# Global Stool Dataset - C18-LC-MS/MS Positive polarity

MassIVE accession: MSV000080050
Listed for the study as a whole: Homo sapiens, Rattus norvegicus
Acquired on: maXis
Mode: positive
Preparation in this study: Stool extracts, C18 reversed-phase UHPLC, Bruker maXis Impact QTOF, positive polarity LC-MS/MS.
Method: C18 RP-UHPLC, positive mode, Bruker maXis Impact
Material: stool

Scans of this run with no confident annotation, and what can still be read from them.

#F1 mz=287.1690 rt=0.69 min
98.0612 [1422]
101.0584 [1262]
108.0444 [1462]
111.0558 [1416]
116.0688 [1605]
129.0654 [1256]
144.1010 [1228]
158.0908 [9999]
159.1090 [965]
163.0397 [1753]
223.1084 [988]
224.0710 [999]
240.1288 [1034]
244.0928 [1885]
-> Low-mass fragments fit 116.0688 C5H10NO2+. Formula: undetermined. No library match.

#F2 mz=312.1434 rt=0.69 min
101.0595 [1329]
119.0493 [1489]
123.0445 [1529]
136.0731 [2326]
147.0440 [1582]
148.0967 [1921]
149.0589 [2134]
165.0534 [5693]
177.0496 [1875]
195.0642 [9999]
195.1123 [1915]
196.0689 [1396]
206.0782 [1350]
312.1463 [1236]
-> Likely formula C15H21NO6 ([M+H]+, ion C15H22NO6+). Estimated probability 0.78.
Fragment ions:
- m/z 312.1463 precursor
- m/z 195.0642 C10H11O4+ loss of C5H11NO2
- m/z 165.0534 C9H9O3+ loss of C6H13NO3
- m/z 149.0589 C9H9O2+ loss of C6H13NO4
- m/z 148.0967 C6H14NO3+ loss of C9H8O3
- m/z 147.0440 C9H7O2+ loss of C6H15NO4
- m/z 123.0445 C7H7O2+ loss of C8H15NO4
- m/z 119.0493 C8H7O+ loss of C7H15NO5
- m/z 101.0595 C5H9O2+

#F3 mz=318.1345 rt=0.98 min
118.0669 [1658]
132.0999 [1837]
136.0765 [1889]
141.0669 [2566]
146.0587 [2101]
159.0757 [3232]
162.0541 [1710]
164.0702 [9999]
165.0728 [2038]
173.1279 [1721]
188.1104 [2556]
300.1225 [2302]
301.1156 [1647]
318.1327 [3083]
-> Mass differences fit H2O to 300.1225. Formula: undetermined. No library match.

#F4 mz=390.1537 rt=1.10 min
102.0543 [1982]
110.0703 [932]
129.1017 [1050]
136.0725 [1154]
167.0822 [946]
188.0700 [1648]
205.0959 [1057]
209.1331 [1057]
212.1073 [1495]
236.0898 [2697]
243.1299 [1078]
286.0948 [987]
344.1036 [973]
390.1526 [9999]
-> Low-mass fragments fit 102.0543 C4H8NO2+. Formula: undetermined. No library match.

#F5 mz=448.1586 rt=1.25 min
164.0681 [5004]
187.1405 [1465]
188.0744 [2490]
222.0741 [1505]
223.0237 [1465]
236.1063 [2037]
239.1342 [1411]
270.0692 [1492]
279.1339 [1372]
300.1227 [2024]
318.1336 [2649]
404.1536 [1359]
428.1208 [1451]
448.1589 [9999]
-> Formula: undetermined. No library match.

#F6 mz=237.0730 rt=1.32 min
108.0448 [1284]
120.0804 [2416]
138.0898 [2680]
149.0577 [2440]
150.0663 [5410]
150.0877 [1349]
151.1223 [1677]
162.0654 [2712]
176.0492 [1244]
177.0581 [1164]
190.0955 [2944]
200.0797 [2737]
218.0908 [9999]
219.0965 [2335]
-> Formula: undetermined. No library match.

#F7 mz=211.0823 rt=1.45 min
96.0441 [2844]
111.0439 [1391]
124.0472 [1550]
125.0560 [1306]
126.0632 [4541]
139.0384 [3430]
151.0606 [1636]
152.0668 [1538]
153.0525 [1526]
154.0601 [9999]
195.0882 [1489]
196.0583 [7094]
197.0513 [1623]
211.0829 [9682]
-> [M+H]+ of C8H10N4O3; best candidate, uncertain: 1,3,7-trimethyluric acid, Cn1c(=O)c2c(nc(O)n2C)n(C)c1=O. Class: Imidazopyrimidines. Estimated probability 0.56.
Fragment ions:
- m/z 211.0829 precursor
- m/z 154.0601 C6H8N3O2+ loss of C2H3NO
- m/z 151.0606 C6H7N4O+ loss of C2H4O2
- m/z 111.0439 C6H7O2+ loss of C2H4N4O
- m/z 96.0441 C5H6NO+ loss of C3H5N3O2
Candidates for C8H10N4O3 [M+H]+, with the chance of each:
- 1,3,7-trimethyluric acid, Cn1c(=O)c2c(nc(O)n2C)n(C)c1=O 56%
- 1,7,9-trimethyl-3H-purine-2,6,8-trione, Cn1c(=O)[nH]c2c(c1=O)n(C)c(=O)n2C 8%
- 1,3,9-trimethyluric acid, Cn1c(=O)c2[nH]c(=O)n(C)c2n(C)c1=O 7%
- something else 29%

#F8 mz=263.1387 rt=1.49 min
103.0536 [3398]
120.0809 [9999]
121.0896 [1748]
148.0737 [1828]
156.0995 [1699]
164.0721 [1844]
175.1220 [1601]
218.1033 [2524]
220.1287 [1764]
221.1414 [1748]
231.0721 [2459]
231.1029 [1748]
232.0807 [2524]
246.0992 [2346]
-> Best ion formula, uncertain: C14H19N2O3+. A better scan would help confirm this. Much of the strong signal is not assigned to this ion.
